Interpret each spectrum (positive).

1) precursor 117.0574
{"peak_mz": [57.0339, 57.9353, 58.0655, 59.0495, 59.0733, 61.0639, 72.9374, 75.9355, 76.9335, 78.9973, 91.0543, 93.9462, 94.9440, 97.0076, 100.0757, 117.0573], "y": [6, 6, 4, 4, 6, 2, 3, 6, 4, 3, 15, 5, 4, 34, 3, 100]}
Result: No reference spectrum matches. Formula: undetermined. tR 3.0 min.

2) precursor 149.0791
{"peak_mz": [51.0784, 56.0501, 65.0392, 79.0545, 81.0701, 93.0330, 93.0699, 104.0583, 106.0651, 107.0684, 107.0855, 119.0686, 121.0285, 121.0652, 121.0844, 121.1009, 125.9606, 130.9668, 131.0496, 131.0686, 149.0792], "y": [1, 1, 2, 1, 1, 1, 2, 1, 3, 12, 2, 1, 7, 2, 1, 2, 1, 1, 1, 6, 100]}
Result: The ion is C9H10NO+. What was isolated is the M+1 isotope of that ion. tR 3.0 min.

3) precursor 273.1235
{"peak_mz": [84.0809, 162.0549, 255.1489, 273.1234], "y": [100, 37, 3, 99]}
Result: Ion C15H17N2O3+, likely [M+H]+ of C15H16N2O3; structure open. (p = 0.85). tR 3.0 min.
Structure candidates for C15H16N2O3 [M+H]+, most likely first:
1-amino-N-(2-oxochromen-6-yl)cyclopentane-1-carboxamide, NC1(C(=O)Nc2ccc3oc(=O)ccc3c2)CCCC1: 24%
not listed: 76%
Assigned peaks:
84.0809: C5H10N+
162.0549: C9H8NO2+
273.1234: C15H17N2O3+ (precursor)

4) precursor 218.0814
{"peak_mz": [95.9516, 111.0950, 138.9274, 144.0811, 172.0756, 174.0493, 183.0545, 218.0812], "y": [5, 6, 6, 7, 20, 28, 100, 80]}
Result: The ion is C12H12NO3+. A better scan would help confirm this. tR 3.1 min.

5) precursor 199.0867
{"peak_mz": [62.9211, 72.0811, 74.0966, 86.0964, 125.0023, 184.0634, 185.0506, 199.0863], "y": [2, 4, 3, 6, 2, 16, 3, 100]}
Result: Ion C12H11N2O+, likely [M+H]+ of C12H10N2O; structure open. tR 3.1 min.

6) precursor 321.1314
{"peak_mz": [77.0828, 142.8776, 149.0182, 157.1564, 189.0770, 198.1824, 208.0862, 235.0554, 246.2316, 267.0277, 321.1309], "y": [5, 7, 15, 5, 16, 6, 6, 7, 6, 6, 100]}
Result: Ion formula probably C15H22NaO6+. A better scan would help confirm this. tR 3.1 min.

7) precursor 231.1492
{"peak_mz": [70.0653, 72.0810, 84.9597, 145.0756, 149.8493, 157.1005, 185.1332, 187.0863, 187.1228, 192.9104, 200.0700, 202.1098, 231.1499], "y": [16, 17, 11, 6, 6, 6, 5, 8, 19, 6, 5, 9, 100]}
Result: Ion C14H19N2O+, likely [M+H]+ of C14H18N2O; structure open. (p = 0.79). tR 3.1 min.
Assigned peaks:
70.0653: C4H8N+
72.0810: C4H10N+
145.0756: C9H9N2+ loss of C5H10O
157.1005: C12H13+ loss of C2H6N2O
187.0863: C11H11N2O+ loss of C3H8
187.1228: C12H15N2+ loss of C2H4O
202.1098: C12H14N2O+•
231.1499: C14H19N2O+ (precursor)

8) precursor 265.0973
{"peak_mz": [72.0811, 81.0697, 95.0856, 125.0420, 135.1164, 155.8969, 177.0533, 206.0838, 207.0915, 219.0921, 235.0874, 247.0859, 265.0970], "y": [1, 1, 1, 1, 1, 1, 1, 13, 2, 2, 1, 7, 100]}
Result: Likely Perlolyrine, OCc1ccc(-c2nccc3c2[nH]c2ccccc23)o1 (C16H12N2O2, [M+H]+). (p = 0.71). tR 3.2 min.
Structure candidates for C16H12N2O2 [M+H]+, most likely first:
Perlolyrine, OCc1ccc(-c2nccc3c2[nH]c2ccccc23)o1: 71%
not listed: 29%
Assigned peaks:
206.0838: C14H10N2+•
207.0915: C14H11N2+ loss of C2H2O2
219.0921: C15H11N2+ loss of CH2O2
235.0874: C15H11N2O+ loss of CH2O
247.0859: C16H11N2O+ loss of H2O
265.0970: C16H13N2O2+ (precursor)

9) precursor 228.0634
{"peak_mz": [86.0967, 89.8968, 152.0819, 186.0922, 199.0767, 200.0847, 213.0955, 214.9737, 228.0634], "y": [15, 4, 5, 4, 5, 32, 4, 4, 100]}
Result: The ion is C11H11NNaO3+. Another ion of the same compound would help confirm this. tR 3.2 min.

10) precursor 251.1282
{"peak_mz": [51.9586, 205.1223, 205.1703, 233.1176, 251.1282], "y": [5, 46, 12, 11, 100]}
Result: Tentatively Trolox, Cc1c(C)c2c(c(C)c1O)CCC(C)(C(=O)O)O2 or a related isomer (C14H18O4, [M+H]+). (p = 0.52). tR 3.3 min.
Structure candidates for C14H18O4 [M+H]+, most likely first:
Trolox, Cc1c(C)c2c(c(C)c1O)CCC(C)(C(=O)O)O2: 48%
Cc1c(C)c2c(c(C)c1O)C(C(=O)O)C(C)(C)O2: 5%
5-(2,5-dimethoxyphenyl)-3-ethyloxolan-2-one, CCC1CC(c2cc(OC)ccc2OC)OC1=O: 4%
not listed: 43%
Assigned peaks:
205.1223: C13H17O2+ loss of CH2O2
233.1176: C14H17O3+ loss of H2O
251.1282: C14H19O4+ (precursor)

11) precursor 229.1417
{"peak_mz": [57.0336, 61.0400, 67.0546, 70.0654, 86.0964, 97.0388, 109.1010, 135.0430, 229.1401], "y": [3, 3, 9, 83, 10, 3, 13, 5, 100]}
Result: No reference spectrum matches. Formula: undetermined. By mass alone: 109.1010 C8H13+, 86.0964 C5H12N+, 70.0654 C4H8N+. Often a marker: 70.0654 (proline immonium); isomers are possible. tR 3.3 min.

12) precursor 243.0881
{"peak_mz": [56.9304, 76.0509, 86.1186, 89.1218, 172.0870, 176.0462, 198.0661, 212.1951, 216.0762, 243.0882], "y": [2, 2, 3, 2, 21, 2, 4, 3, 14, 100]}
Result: Likely lumichrome, Cc1cc2nc3[nH]c(=O)[nH]c(=O)c3nc2cc1C (C12H10N4O2, [M+H]+). Likely class: Pteridines and derivatives. (p = 0.79). tR 3.3 min.
Structure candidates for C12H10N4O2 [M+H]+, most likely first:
lumichrome, Cc1cc2nc3[nH]c(=O)[nH]c(=O)c3nc2cc1C: 79%
Cc1cc2nc3[nH]c(=O)c(=O)[nH]c3nc2cc1C: 5%
not listed: 16%
Assigned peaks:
172.0870: C10H10N3+ loss of C2HNO2
176.0462: C8H6N3O2+ loss of C4H5N
198.0661: C11H8N3O+ loss of CH3NO
216.0762: C11H10N3O2+ loss of HCN
243.0882: C12H11N4O2+ (precursor)

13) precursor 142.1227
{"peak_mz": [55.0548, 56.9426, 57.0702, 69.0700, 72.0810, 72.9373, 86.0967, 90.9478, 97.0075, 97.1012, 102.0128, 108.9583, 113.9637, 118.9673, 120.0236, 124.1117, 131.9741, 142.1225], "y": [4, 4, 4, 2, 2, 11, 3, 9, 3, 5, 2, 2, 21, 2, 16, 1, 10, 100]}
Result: Likely inorganic or metal-containing ion. (p = 0.80). tR 3.3 min.

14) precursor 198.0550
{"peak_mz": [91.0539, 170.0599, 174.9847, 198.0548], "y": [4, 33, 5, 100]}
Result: Ion C12H8NO2+, likely [M+H]+ of C12H7NO2; structure open. (p = 0.81). tR 3.3 min.
Assigned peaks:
170.0599: C11H8NO+ loss of CO
198.0548: C12H8NO2+ (precursor)

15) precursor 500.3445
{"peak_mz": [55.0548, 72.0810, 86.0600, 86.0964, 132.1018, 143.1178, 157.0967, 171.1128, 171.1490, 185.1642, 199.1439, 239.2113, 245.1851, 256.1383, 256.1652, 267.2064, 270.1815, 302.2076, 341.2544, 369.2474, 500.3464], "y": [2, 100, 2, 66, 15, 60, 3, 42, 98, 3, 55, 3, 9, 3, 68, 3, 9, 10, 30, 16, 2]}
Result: Ion C24H46N5O6+, likely [M+H]+ of C24H45N5O6; structure open. (p = 0.75). tR 3.3 min.
Structure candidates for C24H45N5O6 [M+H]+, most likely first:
CCC(C)C(NC(=O)C(NC(=O)C(NC(=O)C(NC(=O)C(C)N)C(C)C)C(C)C)C(C)C)C(=O)O (in silico): 8%
CCC(C)C(NC(=O)C(C)NC(=O)C(NC(=O)C(N)C(C)C)C(C)C)C(=O)NC(C(=O)O)C(C)C (in silico): 4%
not listed: 88%
Assigned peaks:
72.0810: C4H10N+
86.0964: C5H12N+
132.1018: C6H14NO2+
143.1178: C7H15N2O+
171.1128: C8H15N2O2+
171.1490: C9H19N2O+
199.1439: C10H19N2O2+
245.1851: C12H25N2O3+
256.1652: C12H22N3O3+
270.1815: C13H24N3O3+
302.2076: C14H28N3O4+
341.2544: C17H33N4O3+
500.3464: C24H46N5O6+ (precursor)

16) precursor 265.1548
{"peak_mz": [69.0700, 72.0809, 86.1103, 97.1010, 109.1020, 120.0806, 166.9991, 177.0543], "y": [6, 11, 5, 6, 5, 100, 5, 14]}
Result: [M+H]+ of C14H20N2O3; probably Phenylalanylvaline, CC(C)C(NC(=O)C(N)Cc1ccccc1)C(=O)O or a near isomer. Likely class: Carboxylic acids and derivatives. (p = 0.79). tR 3.4 min.
Structure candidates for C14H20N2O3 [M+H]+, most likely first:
Phenylalanylvaline, CC(C)C(NC(=O)C(N)Cc1ccccc1)C(=O)O: 49%
not listed: 51%
Assigned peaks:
69.0700: C5H9+
72.0809: C4H10N+
97.1010: C7H13+
109.1020: C8H13+
120.0806: C8H10N+
177.0543: C10H9O3+ loss of C4H12N2

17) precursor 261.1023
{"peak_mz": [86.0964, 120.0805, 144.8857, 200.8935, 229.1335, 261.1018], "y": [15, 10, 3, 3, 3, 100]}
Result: Ion formula probably C17H13N2O+. tR 3.4 min.

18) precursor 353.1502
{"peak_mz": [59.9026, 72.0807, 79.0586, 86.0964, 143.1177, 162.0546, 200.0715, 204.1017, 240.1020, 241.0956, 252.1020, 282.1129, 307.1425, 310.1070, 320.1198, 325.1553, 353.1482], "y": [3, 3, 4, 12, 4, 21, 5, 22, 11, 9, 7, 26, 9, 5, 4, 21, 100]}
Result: Ion formula probably C20H21N2O4+. A better scan would help confirm this. (p = 0.84). tR 3.4 min.
Assigned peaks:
72.0807: C4H10N+
86.0964: C5H12N+
162.0546: C9H8NO2+
200.0715: C12H10NO2+
204.1017: C12H14NO2+
240.1020: C15H14NO2+
252.1020: C16H14NO2+
282.1129: C17H16NO3+ loss of C3H5NO
310.1070: C18H16NO4+ loss of C2H5N
325.1553: C19H21N2O3+ loss of CO
353.1482: C20H21N2O4+ (precursor)

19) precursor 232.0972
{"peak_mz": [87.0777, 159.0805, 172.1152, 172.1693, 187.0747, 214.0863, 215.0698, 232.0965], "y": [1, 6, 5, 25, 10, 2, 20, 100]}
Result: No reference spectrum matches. Formula: undetermined. Neutral losses: NH3 to 215.0698, CH3NO to 187.0747. tR 3.4 min.

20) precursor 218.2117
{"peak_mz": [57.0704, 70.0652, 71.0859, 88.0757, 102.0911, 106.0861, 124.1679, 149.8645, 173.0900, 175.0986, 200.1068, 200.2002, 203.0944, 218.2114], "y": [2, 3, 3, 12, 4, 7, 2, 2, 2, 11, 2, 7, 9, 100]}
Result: Tentatively 2-[2-hydroxyethyl(octyl)amino]ethanol, CCCCCCCCN(CCO)CCO (C12H27NO2, [M+H]+). Likely class: Organonitrogen compounds. (p = 0.54). tR 3.4 min.
Structure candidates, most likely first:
2-[2-hydroxyethyl(octyl)amino]ethanol, CCCCCCCCN(CCO)CCO as [M+H]+: 54%
Dodecanoic acid, CCCCCCCCCCCC(=O)O as [M+NH4]+: 7%
not listed: 39%
Assigned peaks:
57.0704: C4H9+
70.0652: C4H8N+
71.0859: C5H11+
88.0757: C4H10NO+
102.0911: C5H12NO+
106.0861: C4H12NO2+
200.2002: C12H26NO+ loss of H2O
218.2114: C12H28NO2+ (precursor)

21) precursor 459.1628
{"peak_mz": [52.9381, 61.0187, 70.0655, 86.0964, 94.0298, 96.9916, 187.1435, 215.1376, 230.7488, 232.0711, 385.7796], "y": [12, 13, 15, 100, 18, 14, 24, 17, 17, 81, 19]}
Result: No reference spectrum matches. Formula: undetermined. By mass alone: 86.0964 C5H12N+, 70.0655 C4H8N+. Often a marker: 86.0964 (leucine or isoleucine immonium); isomers are possible. tR 3.4 min.

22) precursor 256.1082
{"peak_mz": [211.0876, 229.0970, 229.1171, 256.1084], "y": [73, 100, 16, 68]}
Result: Ion formula probably C14H14N3O2+. (p = 0.85). tR 3.5 min.
Assigned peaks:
229.0970: C13H13N2O2+ loss of HCN
256.1084: C14H14N3O2+ (precursor)

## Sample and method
Source given for the study: environmental samples
Acquired on: Q Exactive
Study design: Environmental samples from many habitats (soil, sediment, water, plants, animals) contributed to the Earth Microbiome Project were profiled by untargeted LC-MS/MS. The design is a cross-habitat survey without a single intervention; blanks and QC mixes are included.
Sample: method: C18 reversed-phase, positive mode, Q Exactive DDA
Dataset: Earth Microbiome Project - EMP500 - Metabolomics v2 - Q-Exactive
